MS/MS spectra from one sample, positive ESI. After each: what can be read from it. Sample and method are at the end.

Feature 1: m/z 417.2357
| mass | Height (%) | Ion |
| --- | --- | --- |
| 335.266 | 6 |  |
| 321.746 | 6 |  |
| 281.237 | 6 |  |
| 275.172 | 6 |  |
| 191.110 | 7 |  |
| 168.128 | 6 |  |
| 167.052 | 7 |  |
| 153.055 | 11 | C8H9O3+ |
| 152.079 | 9 |  |
| 151.075 | 100 | C9H11O2+ |
| 149.023 | 54 | C8H5O3+ |
| 148.920 | 6 |  |
| 134.064 | 6 |  |
| 124.082 | 9 |  |
| 123.080 | 18 | C8H11O+ |
| 117.967 | 6 |  |
| 117.049 | 6 |  |
| 105.072 | 7 |  |
| 97.065 | 11 | C6H9O+ |
| 96.044 | 6 | C5H6NO+ |
| 95.086 | 18 | C7H11+ |
| 91.055 | 6 |  |
| 89.059 | 6 |  |
| 79.054 | 12 | C6H7+ |
| 73.030 | 9 |  |
| 71.085 | 20 | C5H11+ |
| 57.070 | 24 | C4H9+ |
| 45.032 | 7 |  |
-> Tentative composition C23H33N2O5+. This scan alone may not settle the call. RT = 24.7 min

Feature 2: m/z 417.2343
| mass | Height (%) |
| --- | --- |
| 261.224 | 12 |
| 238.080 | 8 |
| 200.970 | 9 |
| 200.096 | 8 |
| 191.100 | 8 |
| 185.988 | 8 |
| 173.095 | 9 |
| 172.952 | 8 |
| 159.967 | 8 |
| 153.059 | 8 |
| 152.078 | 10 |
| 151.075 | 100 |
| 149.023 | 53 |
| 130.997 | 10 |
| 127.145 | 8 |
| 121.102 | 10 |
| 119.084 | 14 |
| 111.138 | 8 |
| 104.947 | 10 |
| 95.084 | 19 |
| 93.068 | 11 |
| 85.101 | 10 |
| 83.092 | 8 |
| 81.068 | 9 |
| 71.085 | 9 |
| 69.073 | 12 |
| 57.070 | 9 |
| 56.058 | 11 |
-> Low-mass fragments fit 121.102 C9H13+, 85.101 C6H13+, 71.085 C5H11+, 57.070 C4H9+. RT = 24.7 min

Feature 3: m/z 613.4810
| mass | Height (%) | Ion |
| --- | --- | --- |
| 613.482 | 100 | C39H65O5+ (precursor) |
| 335.258 | 9 | C21H35O3+ |
| 301.249 | 7 |  |
| 261.221 | 10 | C18H29O+ |
| 259.206 | 14 | C18H27O+ |
| 213.164 | 9 | C16H21+ |
| 187.148 | 8 | C14H19+ |
| 177.162 | 8 |  |
| 175.148 | 8 | C13H19+ |
| 161.133 | 10 | C12H17+ |
| 159.118 | 8 |  |
| 149.132 | 8 | C11H17+ |
| 147.118 | 12 |  |
| 145.102 | 17 |  |
| 137.096 | 7 | C9H13O+ |
| 135.116 | 12 | C10H15+ |
| 133.100 | 12 |  |
| 131.086 | 7 | C10H11+ |
| 123.116 | 10 | C9H15+ |
| 121.101 | 12 | C9H13+ |
| 119.085 | 15 | C9H11+ |
| 109.100 | 23 | C8H13+ |
| 107.086 | 15 | C8H11+ |
| 105.071 | 12 | C8H9+ |
| 95.085 | 25 | C7H11+ |
| 93.069 | 11 | C7H9+ |
| 83.086 | 11 | C6H11+ |
| 81.070 | 12 | C6H9+ |
-> Tentative composition C39H65O5+. RT = 24.7 min

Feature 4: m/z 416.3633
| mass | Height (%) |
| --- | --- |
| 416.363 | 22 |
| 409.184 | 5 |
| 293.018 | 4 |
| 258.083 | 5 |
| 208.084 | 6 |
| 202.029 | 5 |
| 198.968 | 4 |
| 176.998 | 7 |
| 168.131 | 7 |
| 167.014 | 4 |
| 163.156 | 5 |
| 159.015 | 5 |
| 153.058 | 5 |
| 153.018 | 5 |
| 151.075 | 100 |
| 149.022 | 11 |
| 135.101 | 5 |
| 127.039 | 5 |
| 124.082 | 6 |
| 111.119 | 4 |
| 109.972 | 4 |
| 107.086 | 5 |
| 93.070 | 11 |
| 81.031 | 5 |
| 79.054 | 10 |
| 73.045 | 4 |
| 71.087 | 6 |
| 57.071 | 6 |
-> Low-mass fragments fit 135.101 C6H15O3+, 93.070 C7H9+, 79.054 C6H7+. RT = 24.7 min

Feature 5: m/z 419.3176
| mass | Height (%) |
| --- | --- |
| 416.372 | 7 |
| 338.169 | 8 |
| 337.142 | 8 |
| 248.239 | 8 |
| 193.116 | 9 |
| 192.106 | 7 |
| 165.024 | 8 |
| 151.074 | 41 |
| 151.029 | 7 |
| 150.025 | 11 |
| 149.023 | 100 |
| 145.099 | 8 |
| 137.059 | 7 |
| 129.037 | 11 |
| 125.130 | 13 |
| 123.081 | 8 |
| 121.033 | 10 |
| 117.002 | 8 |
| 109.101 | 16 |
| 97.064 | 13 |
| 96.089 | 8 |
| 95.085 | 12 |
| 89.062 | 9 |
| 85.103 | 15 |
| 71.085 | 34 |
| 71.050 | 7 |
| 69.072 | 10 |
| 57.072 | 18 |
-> Low-mass fragments fit 123.081 C8H11O+, 109.101 C8H13+, 95.085 C7H11+, 71.085 C5H11+. RT = 24.7 min

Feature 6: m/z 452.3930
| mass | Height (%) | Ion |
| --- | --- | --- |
| 409.698 | 8 |  |
| 395.356 | 6 |  |
| 300.210 | 13 |  |
| 283.181 | 8 |  |
| 280.253 | 6 |  |
| 240.155 | 7 |  |
| 239.149 | 100 | C10H23O6+ |
| 195.130 | 9 |  |
| 187.042 | 8 |  |
| 186.048 | 14 |  |
| 141.164 | 14 | C10H21+ |
| 139.097 | 11 |  |
| 133.087 | 15 |  |
| 109.104 | 14 |  |
| 99.062 | 12 |  |
| 89.060 | 24 |  |
| 86.093 | 9 |  |
| 71.085 | 8 | C5H11+ |
| 69.070 | 10 | C5H9+ |
| 45.035 | 12 |  |
-> [M+NH4]+ of C24H50O6; a weak lead is CCCCCCCCCCCCCCOCCOCCOCCOCCOCCO or something close to it. RT = 24.9 min.
Possible structures for C24H50O6 [M+NH4]+ (probability): CCCCCCCCCCCCCCOCCOCCOCCOCCOCCO 34% | none of these 66%

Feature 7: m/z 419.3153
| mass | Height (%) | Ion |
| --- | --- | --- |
| 401.018 | 5 |  |
| 340.142 | 6 |  |
| 314.030 | 5 |  |
| 191.111 | 6 |  |
| 190.101 | 6 |  |
| 153.053 | 8 |  |
| 152.079 | 27 |  |
| 151.076 | 100 | C9H11O2+ |
| 150.069 | 6 |  |
| 150.024 | 18 |  |
| 149.023 | 79 | C8H5O3+ |
| 127.150 | 12 |  |
| 123.080 | 5 | C8H11O+ |
| 121.030 | 6 |  |
| 117.087 | 5 |  |
| 113.057 | 6 |  |
| 111.124 | 6 |  |
| 97.099 | 5 |  |
| 96.090 | 5 |  |
| 95.091 | 6 |  |
| 85.102 | 12 | C6H13+ |
| 83.086 | 6 | C6H11+ |
| 81.070 | 10 | C6H9+ |
| 79.068 | 5 |  |
| 71.085 | 11 | C5H11+ |
| 69.963 | 7 |  |
| 67.052 | 10 |  |
| 57.070 | 19 | C4H9+ |
-> Tentative composition C26H43O4+. Likely class: Benzene and substituted derivatives. RT = 24.9 min.
Possible structures for C26H42O4 [M+H]+ (probability): Diisononyl phthalate, CC(C)CCCCCCOC(=O)c1ccccc1C(=O)OCCCCCCC(C)C 26% | CCCC(C)(C)CCCOC(=O)c1ccccc1C(=O)OCCCC(C)CC(C)C 5% | bis(4,6-dimethylheptyl) benzene-1,2-dicarboxylate, CC(C)CC(C)CCCOC(=O)c1ccccc1C(=O)OCCCC(C)CC(C)C 5% | bis(4,5,5-trimethylhexyl) benzene-1,2-dicarboxylate, CC(CCCOC(=O)c1ccccc1C(=O)OCCCC(C)C(C)(C)C)C(C)(C)C 4% | Octyl decyl phthalate, CCCCCCCCCCOC(=O)c1ccccc1C(=O)OCCCCCCCC 4% | none of these 56%

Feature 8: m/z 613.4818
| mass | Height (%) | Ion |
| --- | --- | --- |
| 613.484 | 100 | C39H65O5+ (precursor) |
| 335.257 | 11 | C21H35O3+ |
| 333.244 | 6 | C21H33O3+ |
| 287.238 | 7 |  |
| 262.226 | 8 |  |
| 261.221 | 11 | C18H29O+ |
| 259.206 | 9 | C18H27O+ |
| 205.194 | 8 | C15H25+ |
| 175.147 | 9 | C13H19+ |
| 173.134 | 7 |  |
| 163.147 | 8 |  |
| 161.131 | 10 |  |
| 149.134 | 8 |  |
| 147.117 | 24 | C11H15+ |
| 135.118 | 16 |  |
| 133.101 | 28 | C10H13+ |
| 131.086 | 8 | C10H11+ |
| 121.104 | 16 |  |
| 119.085 | 12 | C9H11+ |
| 109.101 | 18 | C8H13+ |
| 107.085 | 13 | C8H11+ |
| 96.088 | 10 |  |
| 95.085 | 22 | C7H11+ |
| 93.069 | 12 | C7H9+ |
| 81.069 | 17 | C6H9+ |
| 79.056 | 7 |  |
| 69.071 | 16 |  |
| 67.054 | 8 | C5H7+ |
-> Ion C39H65O5+, likely [M+H]+ of C39H64O5; structure open. RT = 24.9 min

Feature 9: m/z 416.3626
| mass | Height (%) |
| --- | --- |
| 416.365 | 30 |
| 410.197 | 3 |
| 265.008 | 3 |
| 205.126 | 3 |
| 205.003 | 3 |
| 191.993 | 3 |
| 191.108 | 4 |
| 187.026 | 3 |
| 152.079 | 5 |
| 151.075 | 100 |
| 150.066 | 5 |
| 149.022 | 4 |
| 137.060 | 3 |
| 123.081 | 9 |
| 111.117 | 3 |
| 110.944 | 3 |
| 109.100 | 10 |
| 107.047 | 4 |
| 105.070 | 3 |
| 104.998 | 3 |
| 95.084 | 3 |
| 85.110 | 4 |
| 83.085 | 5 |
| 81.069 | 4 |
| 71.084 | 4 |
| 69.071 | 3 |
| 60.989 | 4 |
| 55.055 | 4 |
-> Low-mass fragments fit 123.081 C8H11O+, 109.100 C8H13+. RT = 24.9 min

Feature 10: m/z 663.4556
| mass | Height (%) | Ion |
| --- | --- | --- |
| 663.451 | 72 | C42H64O4P+ (precursor) |
| 661.549 | 7 |  |
| 647.421 | 5 | C41H60O4P+ loss of CH4 |
| 644.480 | 6 |  |
| 608.391 | 18 |  |
| 607.386 | 34 |  |
| 571.151 | 10 |  |
| 551.333 | 25 |  |
| 524.370 | 8 |  |
| 497.283 | 9 | C30H42O4P+ loss of C12H22 |
| 496.268 | 23 |  |
| 495.267 | 99 | C30H40O4P+ loss of C12H24 |
| 475.862 | 5 |  |
| 451.311 | 6 |  |
| 441.212 | 12 |  |
| 440.273 | 7 |  |
| 440.201 | 23 |  |
| 439.204 | 100 | C26H32O4P+ |
| 439.122 | 9 |  |
| 438.962 | 5 |  |
| 383.140 | 42 | C22H24O4P+ |
| 364.227 | 10 |  |
| 307.104 | 8 |  |
| 263.119 | 6 |  |
| 242.148 | 11 |  |
| 189.090 | 7 |  |
| 177.052 | 8 |  |
| 147.119 | 17 |  |
-> Ion C42H64O4P+, likely [M+H]+ of C42H63O4P; structure open. This scan alone may not settle the call. RT = 24.9 min.
Possible structures for C42H63O4P [M+H]+ (probability): Tris(2,4-di-tert-butylphenyl)phosphate, CC(C)(C)c1ccc(OP(=O)(Oc2ccc(C(C)(C)C)cc2C(C)(C)C)Oc2ccc(C(C)(C)C)cc2C(C)(C)C)c(C(C)(C)C)c1 18% | none of these 82%

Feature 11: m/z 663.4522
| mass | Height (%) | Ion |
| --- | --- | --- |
| 663.454 | 48 | C42H64O4P+ (precursor) |
| 628.833 | 12 |  |
| 608.389 | 15 |  |
| 607.391 | 17 | C38H56O4P+ loss of C4H8 |
| 552.333 | 8 |  |
| 551.326 | 22 | C34H48O4P+ loss of C8H16 |
| 541.091 | 6 |  |
| 498.126 | 5 |  |
| 497.261 | 10 |  |
| 496.359 | 6 |  |
| 496.272 | 49 | C30H41O4P+• |
| 495.267 | 68 | C30H40O4P+ loss of C12H24 |
| 469.357 | 9 |  |
| 440.201 | 31 |  |
| 439.203 | 100 | C26H32O4P+ |
| 387.219 | 7 |  |
| 383.130 | 16 |  |
| 362.136 | 6 |  |
| 352.263 | 13 |  |
| 307.106 | 10 |  |
| 253.073 | 6 |  |
| 251.046 | 8 | C12H12O4P+ |
| 249.162 | 5 |  |
| 203.090 | 7 |  |
| 187.024 | 9 |  |
| 174.127 | 7 |  |
| 85.889 | 9 |  |
| 79.052 | 6 |  |
-> Ion C42H64O4P+, likely [M+H]+ of C42H63O4P; structure open. Likely class: Organic phosphoric acids and derivatives. RT = 24.9 min.
Possible structures for C42H63O4P [M+H]+ (probability): Tris(2,4-di-tert-butylphenyl)phosphate, CC(C)(C)c1ccc(OP(=O)(Oc2ccc(C(C)(C)C)cc2C(C)(C)C)Oc2ccc(C(C)(C)C)cc2C(C)(C)C)c(C(C)(C)C)c1 20% | none of these 80%

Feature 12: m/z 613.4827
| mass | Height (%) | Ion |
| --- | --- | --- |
| 613.484 | 100 | C39H65O5+ (precursor) |
| 523.449 | 7 | C36H59O2+ loss of C3H6O3 |
| 335.255 | 9 |  |
| 261.220 | 17 | C18H29O+ |
| 260.209 | 7 |  |
| 259.205 | 16 | C18H27O+ |
| 217.193 | 7 |  |
| 201.163 | 7 | C15H21+ |
| 189.163 | 13 | C14H21+ |
| 163.150 | 8 |  |
| 161.132 | 8 | C12H17+ |
| 155.105 | 7 |  |
| 147.117 | 10 | C11H15+ |
| 135.117 | 9 | C10H15+ |
| 133.101 | 12 | C10H13+ |
| 123.117 | 10 | C9H15+ |
| 121.102 | 11 | C9H13+ |
| 119.083 | 9 |  |
| 109.103 | 10 |  |
| 107.085 | 11 | C8H11+ |
| 95.084 | 24 |  |
| 93.068 | 7 |  |
| 91.055 | 7 | C7H7+ |
| 82.072 | 9 |  |
| 81.069 | 12 | C6H9+ |
| 79.055 | 11 | C6H7+ |
| 67.055 | 8 |  |
| 57.034 | 7 | C3H5O+ |
-> Tentative composition C39H65O5+. RT = 24.9 min

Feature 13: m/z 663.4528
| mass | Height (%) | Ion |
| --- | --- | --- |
| 663.449 | 27 | C42H64O4P+ (precursor) |
| 608.403 | 12 |  |
| 607.383 | 23 |  |
| 594.442 | 5 |  |
| 551.321 | 8 |  |
| 523.151 | 7 |  |
| 502.413 | 5 |  |
| 497.280 | 9 | C30H42O4P+ loss of C12H22 |
| 496.269 | 31 |  |
| 495.357 | 7 | C29H52O4P+ loss of C13H12 |
| 495.264 | 100 | C30H40O4P+ loss of C12H24 |
| 441.211 | 7 |  |
| 440.205 | 10 |  |
| 439.203 | 70 | C26H32O4P+ |
| 384.152 | 7 |  |
| 383.167 | 6 |  |
| 383.138 | 25 |  |
| 363.169 | 8 |  |
| 328.075 | 8 |  |
| 327.082 | 14 |  |
| 191.105 | 7 |  |
| 187.965 | 9 |  |
| 133.089 | 12 |  |
| 121.073 | 9 |  |
| 116.053 | 9 |  |
| 57.070 | 19 | C4H9+ |
-> [M+H]+ of C42H63O4P, probably Tris(2,4-di-tert-butylphenyl)phosphate, CC(C)(C)c1ccc(OP(=O)(Oc2ccc(C(C)(C)C)cc2C(C)(C)C)Oc2ccc(C(C)(C)C)cc2C(C)(C)C)c(C(C)(C)C)c1. Likely class: Organic phosphoric acids and derivatives. RT = 24.9 min.
Possible structures for C42H63O4P [M+H]+ (probability): Tris(2,4-di-tert-butylphenyl)phosphate, CC(C)(C)c1ccc(OP(=O)(Oc2ccc(C(C)(C)C)cc2C(C)(C)C)Oc2ccc(C(C)(C)C)cc2C(C)(C)C)c(C(C)(C)C)c1 77% | none of these 23%

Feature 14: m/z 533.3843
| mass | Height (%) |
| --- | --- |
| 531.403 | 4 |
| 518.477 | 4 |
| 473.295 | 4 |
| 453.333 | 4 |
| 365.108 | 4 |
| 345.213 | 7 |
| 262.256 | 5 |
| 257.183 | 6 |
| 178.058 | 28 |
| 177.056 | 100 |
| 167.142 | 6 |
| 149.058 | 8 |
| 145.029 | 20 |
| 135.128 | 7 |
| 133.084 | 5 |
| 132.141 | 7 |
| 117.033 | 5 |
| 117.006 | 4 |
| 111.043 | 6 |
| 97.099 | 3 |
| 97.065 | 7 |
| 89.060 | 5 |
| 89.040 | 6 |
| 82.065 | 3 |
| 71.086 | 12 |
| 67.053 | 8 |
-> Tentative composition C32H53O6+. This scan alone may not settle the call. RT = 25.0 min

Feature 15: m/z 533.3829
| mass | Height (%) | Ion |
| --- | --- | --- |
| 531.410 | 4 |  |
| 517.369 | 4 |  |
| 415.041 | 5 |  |
| 394.217 | 4 |  |
| 344.906 | 4 |  |
| 321.262 | 4 |  |
| 289.207 | 4 |  |
| 279.004 | 6 |  |
| 267.951 | 4 |  |
| 217.121 | 6 | C14H17O2+ |
| 179.065 | 10 |  |
| 178.056 | 16 |  |
| 177.102 | 7 |  |
| 177.077 | 10 |  |
| 177.054 | 100 | C10H9O3+ |
| 165.050 | 5 |  |
| 158.026 | 5 |  |
| 157.027 | 6 |  |
| 151.126 | 6 |  |
| 149.131 | 4 |  |
| 149.044 | 5 | C5H9O5+ |
| 145.029 | 21 | C9H5O2+ |
| 125.062 | 7 |  |
| 105.105 | 11 |  |
| 94.065 | 8 |  |
| 83.086 | 5 | C6H11+ |
| 79.052 | 5 |  |
| 71.084 | 6 |  |
-> Ion C32H53O6+, likely [M+H]+ of C32H52O6; structure open. RT = 25.0 min.
Possible structures for C32H52O6 [M+H]+ (probability): COc1cc(C=CC(=O)OCCCCCCCCCCCCCCCCCCCCCC(=O)O)ccc1O 43% | none of these 57%

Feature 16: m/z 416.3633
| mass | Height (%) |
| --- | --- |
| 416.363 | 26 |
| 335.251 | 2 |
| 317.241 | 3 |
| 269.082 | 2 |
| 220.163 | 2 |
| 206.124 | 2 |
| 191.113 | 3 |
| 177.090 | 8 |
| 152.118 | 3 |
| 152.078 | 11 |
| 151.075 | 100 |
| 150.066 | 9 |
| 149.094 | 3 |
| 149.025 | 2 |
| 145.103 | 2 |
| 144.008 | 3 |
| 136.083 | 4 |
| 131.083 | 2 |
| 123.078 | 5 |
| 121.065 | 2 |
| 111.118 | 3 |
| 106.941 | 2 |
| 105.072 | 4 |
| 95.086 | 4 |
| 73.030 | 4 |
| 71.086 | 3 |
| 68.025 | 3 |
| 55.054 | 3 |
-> Candidate ion formulas, none certain: C24H51NO2P+, score 0.14. RT = 25.1 min

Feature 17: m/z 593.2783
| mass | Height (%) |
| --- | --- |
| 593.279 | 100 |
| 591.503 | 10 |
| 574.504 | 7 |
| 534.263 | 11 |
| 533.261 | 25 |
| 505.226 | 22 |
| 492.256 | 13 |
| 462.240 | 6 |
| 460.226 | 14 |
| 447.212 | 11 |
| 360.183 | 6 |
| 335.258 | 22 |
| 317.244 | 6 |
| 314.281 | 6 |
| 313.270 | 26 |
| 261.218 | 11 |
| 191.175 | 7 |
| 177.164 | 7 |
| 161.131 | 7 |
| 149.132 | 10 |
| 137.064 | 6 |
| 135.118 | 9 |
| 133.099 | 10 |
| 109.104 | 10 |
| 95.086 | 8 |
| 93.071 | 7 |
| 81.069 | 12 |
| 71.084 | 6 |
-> Low-mass fragments fit 149.132 C11H17+, 95.086 C7H11+, 93.071 C7H9+, 81.069 C6H9+. RT = 25.1 min

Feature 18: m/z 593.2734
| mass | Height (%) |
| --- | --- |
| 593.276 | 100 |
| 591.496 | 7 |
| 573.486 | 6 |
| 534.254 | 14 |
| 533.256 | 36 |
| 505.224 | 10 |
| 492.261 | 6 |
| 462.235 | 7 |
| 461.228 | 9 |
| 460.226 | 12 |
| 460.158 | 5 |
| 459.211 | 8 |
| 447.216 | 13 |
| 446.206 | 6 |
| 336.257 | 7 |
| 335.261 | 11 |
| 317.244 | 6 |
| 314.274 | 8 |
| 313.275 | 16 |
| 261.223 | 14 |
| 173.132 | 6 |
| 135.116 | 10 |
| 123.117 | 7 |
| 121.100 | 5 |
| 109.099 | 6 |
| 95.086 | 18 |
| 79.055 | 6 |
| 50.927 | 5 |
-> Tentative composition C35H37N4O5+. RT = 25.1 min

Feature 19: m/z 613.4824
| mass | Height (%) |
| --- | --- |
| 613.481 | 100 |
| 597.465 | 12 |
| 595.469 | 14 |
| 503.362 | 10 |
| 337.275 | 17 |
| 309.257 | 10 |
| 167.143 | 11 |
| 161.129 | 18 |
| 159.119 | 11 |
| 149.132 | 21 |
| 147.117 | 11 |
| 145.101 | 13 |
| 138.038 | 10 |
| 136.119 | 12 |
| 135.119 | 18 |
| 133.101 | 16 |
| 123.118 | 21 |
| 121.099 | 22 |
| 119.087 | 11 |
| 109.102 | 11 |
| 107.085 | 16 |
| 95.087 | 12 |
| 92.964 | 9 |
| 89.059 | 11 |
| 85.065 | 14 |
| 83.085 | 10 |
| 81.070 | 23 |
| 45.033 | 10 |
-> Tentative composition C39H65O5+. RT = 25.1 min

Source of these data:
Source: Nepenthes x ventrata
Instrument: Bruker Daltonics maXis series
Study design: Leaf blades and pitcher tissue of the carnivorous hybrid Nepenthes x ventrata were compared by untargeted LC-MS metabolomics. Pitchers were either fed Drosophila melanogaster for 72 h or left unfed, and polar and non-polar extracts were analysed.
This injection: treatment: untreated (no prey); time: 72 h; extract: polar (methanol buffer); material: pitcher tissue; method: concentrated injection, positive mode
Project: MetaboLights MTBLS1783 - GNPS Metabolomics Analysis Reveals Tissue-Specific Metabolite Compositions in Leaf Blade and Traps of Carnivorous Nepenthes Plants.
